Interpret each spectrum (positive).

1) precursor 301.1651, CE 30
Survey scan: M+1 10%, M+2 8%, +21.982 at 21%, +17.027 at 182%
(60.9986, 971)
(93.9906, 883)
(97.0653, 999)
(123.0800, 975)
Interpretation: Tentative composition C15H25O6+. This ion alone may not settle the call. Retention time: 4.2 min.

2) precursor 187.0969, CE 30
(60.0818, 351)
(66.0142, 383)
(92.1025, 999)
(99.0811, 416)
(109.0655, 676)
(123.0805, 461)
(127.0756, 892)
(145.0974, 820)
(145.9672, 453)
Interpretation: Tentative composition C9H15O4+. The spectrum may be mixed. Retention time: 4.2 min.

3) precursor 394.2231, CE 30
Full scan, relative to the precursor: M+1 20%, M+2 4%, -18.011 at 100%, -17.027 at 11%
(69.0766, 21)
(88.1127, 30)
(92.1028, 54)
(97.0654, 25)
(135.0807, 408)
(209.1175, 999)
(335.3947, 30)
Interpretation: [M+NH4]+ of C21H28O6; best candidate, uncertain: Bisphenol A bis(2,3-dihydroxypropyl) ether, CC(C)(c1ccc(OCC(O)CO)cc1)c1ccc(OCC(O)CO)cc1. Likely class: Benzene and substituted derivatives. Retention time: 4.2 min.
Possible structures for C21H28O6 [M+NH4]+ (probability): Bisphenol A bis(2,3-dihydroxypropyl) ether, CC(C)(c1ccc(OCC(O)CO)cc1)c1ccc(OCC(O)CO)cc1 (0.54); other (0.46)
Peak formulas, by exact mass: m/z 209.1175 C12H17O3+; m/z 135.0807 C9H11O+

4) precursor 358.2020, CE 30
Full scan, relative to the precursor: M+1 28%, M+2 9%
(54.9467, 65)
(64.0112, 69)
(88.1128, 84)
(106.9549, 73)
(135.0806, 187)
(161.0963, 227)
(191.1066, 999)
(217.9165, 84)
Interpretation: The ion is C21H28NO4+. This scan alone may not settle the call. Retention time: 4.2 min.

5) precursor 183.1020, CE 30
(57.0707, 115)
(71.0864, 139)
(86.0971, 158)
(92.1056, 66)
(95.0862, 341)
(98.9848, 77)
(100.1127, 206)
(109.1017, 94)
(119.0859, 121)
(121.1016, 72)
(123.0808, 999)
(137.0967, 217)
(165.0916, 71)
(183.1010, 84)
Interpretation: Losses from the precursor: C2H4O2 to 123.0808. Fragments with one fitting formula: 121.1016 C9H13+, 119.0859 C9H11+, 109.1017 C8H13+, 95.0862 C7H11+, 71.0864 C5H11+, 57.0707 C4H9+. The spectrum may be mixed. Retention time: 4.2 min.

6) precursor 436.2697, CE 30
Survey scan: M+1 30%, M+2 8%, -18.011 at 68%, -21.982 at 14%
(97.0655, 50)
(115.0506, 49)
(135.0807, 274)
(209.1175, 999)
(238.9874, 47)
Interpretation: Tentative composition C24H38NO6+. Retention time: 4.2 min.
Peak formulas, by exact mass: m/z 209.1175 C12H17O3+; m/z 135.0807 C9H11O+; m/z 97.0655 C6H9O+

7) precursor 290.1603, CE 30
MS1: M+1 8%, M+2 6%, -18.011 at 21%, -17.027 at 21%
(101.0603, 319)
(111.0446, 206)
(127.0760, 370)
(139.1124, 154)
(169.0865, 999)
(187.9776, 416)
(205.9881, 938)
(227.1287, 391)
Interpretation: Tentative composition C13H24NO6+. The call may need more than this one scan. Retention time: 4.2 min.
Peak formulas, by exact mass: m/z 227.1287 C12H19O4+ loss of CH5NO2; m/z 169.0865 C9H13O3+; m/z 139.1124 C9H15O+; m/z 127.0760 C7H11O2+; m/z 111.0446 C6H7O2+; m/z 101.0603 C5H9O2+

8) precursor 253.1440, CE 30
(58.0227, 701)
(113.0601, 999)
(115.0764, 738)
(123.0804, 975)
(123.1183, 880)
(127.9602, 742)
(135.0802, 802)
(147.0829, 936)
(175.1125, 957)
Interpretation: Tentative composition C14H21O4+. This scan alone may not settle the call. The spectrum may be mixed. Retention time: 4.2 min.
Peak formulas, by exact mass: m/z 175.1125 C12H15O+ loss of C2H6O3; m/z 135.0802 C9H11O+; m/z 123.1183 C9H15+; m/z 123.0804 C8H11O+; m/z 115.0764 C6H11O2+; m/z 113.0601 C6H9O2+

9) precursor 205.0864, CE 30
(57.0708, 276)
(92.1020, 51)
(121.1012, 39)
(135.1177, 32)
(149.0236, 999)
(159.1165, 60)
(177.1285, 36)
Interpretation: [M+H-H2O]+ of C12H14O4; a weak lead is Monobutyl phthalate, CCCCOC(=O)c1ccccc1C(=O)O or something close to it. Likely class: Benzene and substituted derivatives. The spectrum may be mixed. Retention time: 4.2 min.
Possible structures for C12H14O4 [M+H-H2O]+ (probability): Monobutyl phthalate, CCCCOC(=O)c1ccccc1C(=O)O (0.48); other (0.52)
Peak formulas, by exact mass: m/z 149.0236 C8H5O3+ loss of C4H8; m/z 57.0708 C4H9+

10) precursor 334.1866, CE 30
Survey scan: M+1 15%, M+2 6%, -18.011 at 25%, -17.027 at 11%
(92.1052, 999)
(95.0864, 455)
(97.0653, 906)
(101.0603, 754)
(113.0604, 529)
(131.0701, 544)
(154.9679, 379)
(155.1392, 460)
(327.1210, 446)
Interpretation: C15H28NO7+; most likely C15H24O7 as [M+NH4]+. No structure assigned. This scan alone may not settle the call. Retention time: 4.2 min.
Peak formulas, by exact mass: m/z 131.0701 C6H11O3+; m/z 113.0604 C6H9O2+; m/z 101.0603 C5H9O2+; m/z 97.0653 C6H9O+; m/z 95.0864 C7H11+

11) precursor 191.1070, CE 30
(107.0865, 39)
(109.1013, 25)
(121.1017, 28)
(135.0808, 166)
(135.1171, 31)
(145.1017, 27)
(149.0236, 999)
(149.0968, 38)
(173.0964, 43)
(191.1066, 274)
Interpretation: The ion is C12H15O2+. This ion alone may not settle the call. Some main peaks are unassigned, so the spectrum may be mixed. The spectrum may be mixed. Retention time: 4.2 min.

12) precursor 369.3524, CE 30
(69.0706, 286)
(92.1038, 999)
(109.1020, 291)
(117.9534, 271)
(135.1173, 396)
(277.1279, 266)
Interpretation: Tentative composition C27H45+. This scan alone may not settle the call. Some main peaks are unassigned, so the spectrum may be mixed. The spectrum may be mixed. Retention time: 4.2 min.

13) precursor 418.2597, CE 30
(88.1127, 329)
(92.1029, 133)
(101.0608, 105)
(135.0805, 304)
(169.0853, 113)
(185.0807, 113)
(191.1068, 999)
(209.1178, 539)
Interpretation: The ion is C24H36NO5+. This scan alone may not settle the call. The spectrum may be mixed. Retention time: 4.2 min.
Peak formulas, by exact mass: m/z 209.1178 C12H17O3+; m/z 191.1068 C12H15O2+; m/z 135.0805 C9H11O+; m/z 101.0608 C5H9O2+

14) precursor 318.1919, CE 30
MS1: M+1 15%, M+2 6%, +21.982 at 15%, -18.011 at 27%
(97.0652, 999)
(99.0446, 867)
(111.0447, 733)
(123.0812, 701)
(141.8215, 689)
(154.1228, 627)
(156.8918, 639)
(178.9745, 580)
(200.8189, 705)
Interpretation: Tentative composition C15H28NO6+. This scan alone may not settle the call. Retention time: 4.2 min.
Peak formulas, by exact mass: m/z 154.1228 C9H16NO+; m/z 123.0812 C8H11O+; m/z 111.0447 C6H7O2+; m/z 99.0446 C5H7O2+; m/z 97.0652 C6H9O+

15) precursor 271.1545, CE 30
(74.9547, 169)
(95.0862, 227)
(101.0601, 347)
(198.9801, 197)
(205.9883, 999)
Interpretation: Tentative composition C14H23O5+. This ion alone may not settle the call. Some main peaks are unassigned, so the spectrum may be mixed. The spectrum may be mixed. Retention time: 4.2 min.

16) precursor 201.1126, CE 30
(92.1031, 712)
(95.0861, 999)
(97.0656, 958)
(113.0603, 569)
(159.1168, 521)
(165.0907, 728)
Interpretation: Tentative composition C10H17O4+. The spectrum may be mixed. Retention time: 4.2 min.
Possible structures for C10H16O4 [M+H]+ (probability): Stagonolide c, CC1CC(O)C=CC(O)CCC(=O)O1 (0.18); Pestalotiolactone C, CC1C2C(CC1(C)O)OC(=O)C2(C)O (0.05); other (0.77)
Peak formulas, by exact mass: m/z 113.0603 C6H9O2+ loss of C4H8O2; m/z 97.0656 C6H9O+; m/z 95.0861 C7H11+

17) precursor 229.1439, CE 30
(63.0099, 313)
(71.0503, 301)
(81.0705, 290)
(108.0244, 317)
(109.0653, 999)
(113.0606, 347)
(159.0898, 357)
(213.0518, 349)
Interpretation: C12H21O4+; most likely C12H20O4 as [M+H]+. No structure assigned. This scan alone may not settle the call. The spectrum may be mixed. Retention time: 4.2 min.
Peak formulas, by exact mass: m/z 113.0606 C6H9O2+; m/z 109.0653 C7H9O+; m/z 81.0705 C6H9+; m/z 71.0503 C4H7O+

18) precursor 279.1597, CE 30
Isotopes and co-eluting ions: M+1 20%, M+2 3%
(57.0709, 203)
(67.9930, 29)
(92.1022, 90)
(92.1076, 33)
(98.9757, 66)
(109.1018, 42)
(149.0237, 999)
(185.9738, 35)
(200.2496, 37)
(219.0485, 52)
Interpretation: [M+H]+ of C16H22O4; best candidate, uncertain: MEHP, CCCCC(CC)COC(=O)c1ccccc1C(=O)O. Retention time: 4.2 min.
Possible structures for C16H22O4 [M+H]+ (probability): MEHP, CCCCC(CC)COC(=O)c1ccccc1C(=O)O (0.53); Dibutyl phthalate, CCCCOC(=O)c1ccccc1C(=O)OCCCC (0.08); Octyl hydrogen phthalate, CCCCCCCCOC(=O)c1ccccc1C(=O)O (0.06); Diisobutyl phthalate, CC(C)COC(=O)c1ccccc1C(=O)OCC(C)C (0.04); other (0.29)
Peak formulas, by exact mass: m/z 149.0237 C8H5O3+; m/z 109.1018 C8H13+; m/z 57.0709 C4H9+

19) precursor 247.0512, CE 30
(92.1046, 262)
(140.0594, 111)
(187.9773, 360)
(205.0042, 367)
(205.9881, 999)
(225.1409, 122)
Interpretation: Likely inorganic or metal-containing ion. The spectrum may be mixed. Retention time: 4.2 min.

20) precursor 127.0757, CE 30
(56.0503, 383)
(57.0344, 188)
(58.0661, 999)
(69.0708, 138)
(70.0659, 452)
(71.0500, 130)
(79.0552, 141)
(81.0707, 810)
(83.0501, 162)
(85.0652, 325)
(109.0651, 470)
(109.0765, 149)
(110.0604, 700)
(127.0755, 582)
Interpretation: Losses from the precursor: H2O to 109.0651, C2H2O to 85.0652, CH2O2 to 81.0707. Fragments with one fitting formula: 83.0501 C5H7O+, 81.0707 C6H9+, 79.0552 C6H7+, 71.0500 C4H7O+, 70.0659 C4H8N+, 69.0708 C5H9+, 58.0661 C3H8N+, 57.0344 C3H5O+, 56.0503 C3H6N+. The spectrum may be mixed. Retention time: 4.3 min.

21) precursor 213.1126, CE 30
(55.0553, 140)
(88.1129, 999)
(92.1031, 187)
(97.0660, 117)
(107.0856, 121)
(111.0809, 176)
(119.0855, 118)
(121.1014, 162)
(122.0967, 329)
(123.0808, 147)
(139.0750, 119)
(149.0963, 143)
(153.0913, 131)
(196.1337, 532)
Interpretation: Fragments with one fitting formula: 122.0967 C8H12N+, 121.1014 C9H13+, 119.0855 C9H11+, 107.0856 C8H11+, 97.0660 C6H9O+, 55.0553 C4H7+. The spectrum may be mixed. Retention time: 4.3 min.

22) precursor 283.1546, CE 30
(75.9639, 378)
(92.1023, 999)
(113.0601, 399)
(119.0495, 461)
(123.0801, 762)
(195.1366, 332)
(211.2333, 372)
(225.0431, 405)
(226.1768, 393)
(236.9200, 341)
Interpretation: Tentative composition C15H23O5+. This scan alone may not settle the call. Some main peaks are unassigned, so the spectrum may be mixed. The spectrum may be mixed. Retention time: 4.3 min.

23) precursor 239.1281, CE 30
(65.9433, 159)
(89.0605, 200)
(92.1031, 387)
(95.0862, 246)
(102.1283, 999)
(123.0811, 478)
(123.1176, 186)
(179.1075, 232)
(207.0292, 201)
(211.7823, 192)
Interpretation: Tentative composition C13H19O4+. Possibly formed in the source. Some main peaks are unassigned, so the spectrum may be mixed. The spectrum may be mixed. Retention time: 4.3 min.

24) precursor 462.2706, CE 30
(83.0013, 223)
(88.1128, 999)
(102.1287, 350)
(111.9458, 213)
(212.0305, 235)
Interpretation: Fragments with one fitting formula: 102.1287 C6H16N+, 88.1128 C5H14N+. The spectrum may be mixed. Retention time: 4.3 min.

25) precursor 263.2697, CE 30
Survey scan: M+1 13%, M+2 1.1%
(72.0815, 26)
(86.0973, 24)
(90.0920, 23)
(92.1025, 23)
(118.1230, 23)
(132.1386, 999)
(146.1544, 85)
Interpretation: Possibly a dimer of the ion at 132.1386. Fragments with one fitting formula: 146.1544 C8H20NO+, 132.1386 C7H18NO+. Retention time: 4.3 min.

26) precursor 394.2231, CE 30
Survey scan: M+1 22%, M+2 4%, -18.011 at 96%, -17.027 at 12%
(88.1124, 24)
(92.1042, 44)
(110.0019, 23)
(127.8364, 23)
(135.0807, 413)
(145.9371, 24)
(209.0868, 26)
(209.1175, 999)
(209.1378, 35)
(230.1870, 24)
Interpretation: [M+NH4]+ of C21H28O6; best candidate, uncertain: Bisphenol A bis(2,3-dihydroxypropyl) ether, CC(C)(c1ccc(OCC(O)CO)cc1)c1ccc(OCC(O)CO)cc1. Likely class: Benzene and substituted derivatives. Retention time: 4.3 min.
Possible structures for C21H28O6 [M+NH4]+ (probability): Bisphenol A bis(2,3-dihydroxypropyl) ether, CC(C)(c1ccc(OCC(O)CO)cc1)c1ccc(OCC(O)CO)cc1 (0.53); other (0.47)
Peak formulas, by exact mass: m/z 209.1175 C12H17O3+; m/z 135.0807 C9H11O+

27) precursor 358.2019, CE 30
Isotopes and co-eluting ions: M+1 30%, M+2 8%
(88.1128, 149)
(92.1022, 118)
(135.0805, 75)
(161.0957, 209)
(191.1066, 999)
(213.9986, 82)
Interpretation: The ion is C21H28NO4+. This scan alone may not settle the call. Retention time: 4.3 min.

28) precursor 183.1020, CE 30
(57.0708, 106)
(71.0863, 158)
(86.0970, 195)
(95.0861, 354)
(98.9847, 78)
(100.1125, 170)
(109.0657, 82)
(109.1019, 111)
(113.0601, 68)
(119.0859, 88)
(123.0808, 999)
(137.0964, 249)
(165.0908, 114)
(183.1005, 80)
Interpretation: Losses from the precursor: C2H4O2 to 123.0808. Fragments with one fitting formula: 119.0859 C9H11+, 109.1019 C8H13+, 109.0657 C7H9O+, 95.0861 C7H11+, 71.0863 C5H11+, 57.0708 C4H9+. The spectrum may be mixed. Retention time: 4.3 min.

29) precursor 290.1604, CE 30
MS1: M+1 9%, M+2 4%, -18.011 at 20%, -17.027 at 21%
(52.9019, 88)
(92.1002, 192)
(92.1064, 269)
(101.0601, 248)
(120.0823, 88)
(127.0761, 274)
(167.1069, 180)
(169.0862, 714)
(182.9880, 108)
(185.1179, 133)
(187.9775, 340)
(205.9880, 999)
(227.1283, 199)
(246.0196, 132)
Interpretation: Tentative composition C13H24NO6+. The call may need more than this one scan. Some main peaks are unassigned, so the spectrum may be mixed. Retention time: 4.3 min.

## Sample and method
Sample origin: Homo sapiens
Instrument: Thermo Q Exactive Orbitrap
Method: positive ion mode, C18 reversed phase
Material: melanoma cells
Extract: methanol
Strain: A375
This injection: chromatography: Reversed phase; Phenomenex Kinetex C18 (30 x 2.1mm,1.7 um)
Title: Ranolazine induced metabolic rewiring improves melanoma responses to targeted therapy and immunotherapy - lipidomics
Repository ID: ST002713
